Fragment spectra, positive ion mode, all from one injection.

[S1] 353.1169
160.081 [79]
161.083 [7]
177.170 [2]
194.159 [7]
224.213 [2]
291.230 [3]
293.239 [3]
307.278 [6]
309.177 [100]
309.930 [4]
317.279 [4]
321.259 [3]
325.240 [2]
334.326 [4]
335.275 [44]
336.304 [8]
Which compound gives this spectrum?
The ion is C16H21N2O5S+. A better scan would help confirm this. Much of the strong signal is not assigned to this ion. Eluted at 160 s.

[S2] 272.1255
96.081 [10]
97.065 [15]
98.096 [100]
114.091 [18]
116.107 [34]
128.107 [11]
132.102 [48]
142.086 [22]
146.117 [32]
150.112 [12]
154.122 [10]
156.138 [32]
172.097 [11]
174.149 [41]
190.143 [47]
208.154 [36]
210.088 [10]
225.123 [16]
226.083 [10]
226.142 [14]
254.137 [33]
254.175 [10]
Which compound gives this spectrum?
Losses from the precursor: C2H6O to 226.083, H3PO4 to 174.149. Small ions: 150.112 C6H16NO3+, 98.096 C6H12N+, 96.081 C6H10N+. Candidate ion formulas, none certain: C9H23NO6P+, score 0.17. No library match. Eluted at 160 s.

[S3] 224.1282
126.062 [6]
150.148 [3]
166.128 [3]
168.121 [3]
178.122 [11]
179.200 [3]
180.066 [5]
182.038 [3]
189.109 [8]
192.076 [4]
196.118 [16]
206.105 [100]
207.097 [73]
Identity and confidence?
Ion formula probably C12H18NO3+. Much of the strong signal is not assigned to this ion. Eluted at 162 s.

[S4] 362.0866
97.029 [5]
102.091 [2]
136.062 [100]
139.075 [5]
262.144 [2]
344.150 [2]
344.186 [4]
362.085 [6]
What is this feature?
Candidate ion formulas, none certain: C17H16NO8+, score 0.50. Assuming C17H16NO8+: fragments: 139.075 C8H11O2+, 97.029 C5H5O2+. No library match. Eluted at 163 s.

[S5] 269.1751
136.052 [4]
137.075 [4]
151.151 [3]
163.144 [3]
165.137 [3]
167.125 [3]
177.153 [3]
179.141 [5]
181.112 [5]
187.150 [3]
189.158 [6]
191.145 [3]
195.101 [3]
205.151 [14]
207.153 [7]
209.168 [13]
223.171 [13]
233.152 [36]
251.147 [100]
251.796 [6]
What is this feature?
The ion is C15H25O4+. A better scan would help confirm this. Much of the strong signal is not assigned to this ion. Eluted at 166 s.

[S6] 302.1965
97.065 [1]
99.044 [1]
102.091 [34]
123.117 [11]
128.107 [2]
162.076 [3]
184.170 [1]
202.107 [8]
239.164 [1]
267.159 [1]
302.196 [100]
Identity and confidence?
Tentatively CC1(C)CC(OC(=O)CCC(=O)O)CC(C)(C)N1CCO or a related isomer (C15H27NO5, [M+H]+). Confidence 0.50. Eluted at 171 s.
Assigned peaks: m/z 102.091 C5H12NO+ | m/z 123.117 C9H15+ | m/z 128.107 C7H14NO+ | m/z 162.076 C6H12NO4+ | m/z 202.107 C9H16NO4+ | m/z 302.196 C15H28NO5+ precursor
Candidates for C15H27NO5 [M+H]+, with the chance of each: CC1(C)CC(O)CC(C)(C)N1CCOC(=O)CCC(=O)O (30%) | CC1(C)CC(OC(=O)CCC(=O)O)CC(C)(C)N1CCO (30%) | something else (40%)

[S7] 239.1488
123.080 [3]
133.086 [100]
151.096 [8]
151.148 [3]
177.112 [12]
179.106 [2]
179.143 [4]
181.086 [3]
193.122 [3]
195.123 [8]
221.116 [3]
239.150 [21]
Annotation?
[M+H]+ of C10H22O6, probably pentaethylene glycol, OCCOCCOCCOCCOCCO. Class: Organooxygen compounds. Confidence 0.88. Eluted at 179 s.
Assigned peaks: m/z 133.086 C6H13O3+ (*CCOCCOCCO) | m/z 151.096 C6H15O4+ (*OCCOCCOCCO) | m/z 177.112 C8H17O4+ (*CCOCCOCCOCCO) | m/z 195.123 C8H19O5+ | m/z 239.150 C10H23O6+ precursor
Candidates for C10H22O6 [M+H]+, with the chance of each: pentaethylene glycol, OCCOCCOCCOCCOCCO (88%) | something else (12%)

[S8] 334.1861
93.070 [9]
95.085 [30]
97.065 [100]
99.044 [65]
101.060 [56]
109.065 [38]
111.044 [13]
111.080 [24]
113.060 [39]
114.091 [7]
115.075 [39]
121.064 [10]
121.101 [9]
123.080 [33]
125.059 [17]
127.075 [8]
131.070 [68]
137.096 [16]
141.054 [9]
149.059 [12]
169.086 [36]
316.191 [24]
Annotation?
Ion formula probably C15H28NO7+. The call may need more than this one scan. Confidence 0.73. Eluted at 180 s.
Assigned peaks: m/z 93.070 C7H9+ | m/z 95.085 C7H11+ | m/z 97.065 C6H9O+ | m/z 99.044 C5H7O2+ | m/z 101.060 C5H9O2+ | m/z 109.065 C7H9O+ | m/z 111.044 C6H7O2+ | m/z 111.080 C7H11O+ | m/z 113.060 C6H9O2+ | m/z 115.075 C6H11O2+ | m/z 121.064 C8H9O+ | m/z 121.101 C9H13+ | m/z 123.080 C8H11O+ | m/z 125.059 C7H9O2+ | m/z 127.075 C7H11O2+ | m/z 131.070 C6H11O3+ | m/z 137.096 C9H13O+ | m/z 141.054 C7H9O3+ | m/z 149.059 C9H9O2+ | m/z 169.086 C9H13O3+

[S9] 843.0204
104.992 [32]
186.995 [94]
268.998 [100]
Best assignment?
Likely salt cluster ion: C20H30O20Na11+. Confidence 0.66. Eluted at 190 s.

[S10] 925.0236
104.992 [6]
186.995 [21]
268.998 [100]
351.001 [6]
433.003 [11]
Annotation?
Likely salt cluster ion: C22H33O22Na12+. Confidence 0.86. Eluted at 191 s.

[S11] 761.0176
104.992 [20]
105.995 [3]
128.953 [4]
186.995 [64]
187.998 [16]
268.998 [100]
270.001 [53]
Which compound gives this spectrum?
Likely salt cluster ion: C18H27O18Na10+. Confidence 0.63. Eluted at 192 s.

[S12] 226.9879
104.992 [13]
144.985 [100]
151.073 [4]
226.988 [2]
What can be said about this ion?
Likely inorganic or metal-containing ion. Confidence 0.80. Eluted at 195 s.

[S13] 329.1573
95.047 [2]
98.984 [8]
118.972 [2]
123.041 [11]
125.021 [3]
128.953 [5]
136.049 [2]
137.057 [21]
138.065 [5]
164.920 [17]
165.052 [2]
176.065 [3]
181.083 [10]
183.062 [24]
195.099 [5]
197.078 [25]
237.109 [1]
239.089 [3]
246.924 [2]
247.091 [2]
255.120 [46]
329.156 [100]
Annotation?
Ion C14H26NaO7+, likely [M+Na]+ of C14H26O7; structure open. Confidence 0.71. Eluted at 196 s.
Assigned peaks: m/z 123.041 C5H8NaO2+ | m/z 125.021 C4H6NaO3+ | m/z 137.057 C6H10NaO2+ | m/z 165.052 C7H10NaO3+ | m/z 181.083 C8H14NaO3+ | m/z 183.062 C7H12NaO4+ | m/z 195.099 C9H16NaO3+ | m/z 197.078 C8H14NaO4+ | m/z 329.156 C14H26NaO7+ precursor

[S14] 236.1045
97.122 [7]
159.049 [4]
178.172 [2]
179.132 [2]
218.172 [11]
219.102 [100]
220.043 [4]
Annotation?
Candidate ion formulas, none certain: C16H14NO+, score 0.24. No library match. Eluted at 208 s.

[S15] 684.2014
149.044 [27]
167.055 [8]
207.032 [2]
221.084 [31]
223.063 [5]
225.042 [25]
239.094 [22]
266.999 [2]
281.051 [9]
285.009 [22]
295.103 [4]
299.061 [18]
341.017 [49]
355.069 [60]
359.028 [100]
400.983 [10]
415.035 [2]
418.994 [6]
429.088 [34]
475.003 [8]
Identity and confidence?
Likely siloxane background ion. Confidence 0.95. Eluted at 213 s.

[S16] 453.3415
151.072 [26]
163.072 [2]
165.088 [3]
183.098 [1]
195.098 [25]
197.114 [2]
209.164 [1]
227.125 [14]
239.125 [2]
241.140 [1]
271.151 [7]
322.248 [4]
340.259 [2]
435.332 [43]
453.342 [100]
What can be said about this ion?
[M+H]+ of C24H44N4O4; best candidate, uncertain: O=C1CCCCCNC(=O)CCCCCNC(=O)CCCCCNC(=O)CCCCCN1. A better scan would help confirm this. Confidence 0.57. Eluted at 229 s.
Assigned peaks: m/z 151.072 C4H11N2O4+ | m/z 163.072 C5H11N2O4+ | m/z 165.088 C5H13N2O4+ | m/z 322.248 C18H32N3O2+ | m/z 340.259 C18H34N3O3+ | m/z 435.332 C24H43N4O3+ | m/z 453.342 C24H45N4O4+ precursor
Candidates for C24H44N4O4 [M+H]+, with the chance of each: O=C1CCCCCNC(=O)CCCCCNC(=O)CCCCCNC(=O)CCCCCN1 (57%) | something else (43%)

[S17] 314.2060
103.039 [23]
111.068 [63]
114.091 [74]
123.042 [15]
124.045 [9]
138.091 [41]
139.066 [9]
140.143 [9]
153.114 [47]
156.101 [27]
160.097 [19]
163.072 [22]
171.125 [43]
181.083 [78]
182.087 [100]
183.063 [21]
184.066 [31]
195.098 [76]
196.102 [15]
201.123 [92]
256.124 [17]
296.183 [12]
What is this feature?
Small ions: 140.143 C9H18N+, 103.039 C4H7O3+. No formula scored well. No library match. Eluted at 233 s.

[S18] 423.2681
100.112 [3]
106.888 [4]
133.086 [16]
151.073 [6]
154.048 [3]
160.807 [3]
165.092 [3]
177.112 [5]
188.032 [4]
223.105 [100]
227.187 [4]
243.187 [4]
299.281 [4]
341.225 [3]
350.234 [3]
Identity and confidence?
Candidate ion formulas, none certain: C19H39N2O8+, score 0.10. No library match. Eluted at 235 s.

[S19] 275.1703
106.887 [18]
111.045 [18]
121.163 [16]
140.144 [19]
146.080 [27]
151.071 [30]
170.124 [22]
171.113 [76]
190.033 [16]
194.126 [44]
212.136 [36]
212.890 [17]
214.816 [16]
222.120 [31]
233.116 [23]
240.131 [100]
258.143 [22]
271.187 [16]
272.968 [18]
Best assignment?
Losses from the precursor: NH3 to 258.143. Small ions: 146.080 C6H12NO3+. No formula scored well. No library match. Eluted at 237 s.

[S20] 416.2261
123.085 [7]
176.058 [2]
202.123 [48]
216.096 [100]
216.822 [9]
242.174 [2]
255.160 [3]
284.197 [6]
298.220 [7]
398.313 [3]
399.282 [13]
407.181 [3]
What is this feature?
The ion is C20H34NO8+. A better scan would help confirm this. Much of the strong signal is not assigned to this ion. Eluted at 238 s.

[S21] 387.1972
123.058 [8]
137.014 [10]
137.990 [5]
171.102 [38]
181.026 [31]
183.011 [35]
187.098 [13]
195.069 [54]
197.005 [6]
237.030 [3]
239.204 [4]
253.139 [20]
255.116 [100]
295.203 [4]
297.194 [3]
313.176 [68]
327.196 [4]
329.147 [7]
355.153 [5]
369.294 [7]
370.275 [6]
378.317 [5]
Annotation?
Ion formula probably C17H32NaO8+. A better scan would help confirm this. Much of the strong signal is not assigned to this ion. Eluted at 241 s.

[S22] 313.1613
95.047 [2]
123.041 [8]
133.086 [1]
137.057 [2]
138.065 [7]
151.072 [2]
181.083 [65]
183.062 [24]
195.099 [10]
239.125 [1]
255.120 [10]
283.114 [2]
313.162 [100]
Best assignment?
Ion C14H26NaO6+, likely [M+Na]+ of C14H26O6; structure open. Confidence 0.88. Eluted at 242 s.
Assigned peaks: m/z 123.041 C5H8NaO2+ | m/z 181.083 C8H14NaO3+ | m/z 183.062 C7H12NaO4+ | m/z 195.099 C9H16NaO3+ | m/z 313.162 C14H26NaO6+ precursor

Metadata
Species: Homo sapiens
Mass spectrometer: LTQ Orbitrap Velos
Study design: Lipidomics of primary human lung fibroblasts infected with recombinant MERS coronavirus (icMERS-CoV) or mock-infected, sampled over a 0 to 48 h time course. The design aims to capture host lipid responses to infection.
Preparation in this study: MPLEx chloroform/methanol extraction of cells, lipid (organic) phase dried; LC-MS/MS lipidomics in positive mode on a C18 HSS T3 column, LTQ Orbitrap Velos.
Time: 24 h
Treatment: mock infection (control)
Method: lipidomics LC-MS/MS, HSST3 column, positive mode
Material: primary lung fibroblasts
Dataset: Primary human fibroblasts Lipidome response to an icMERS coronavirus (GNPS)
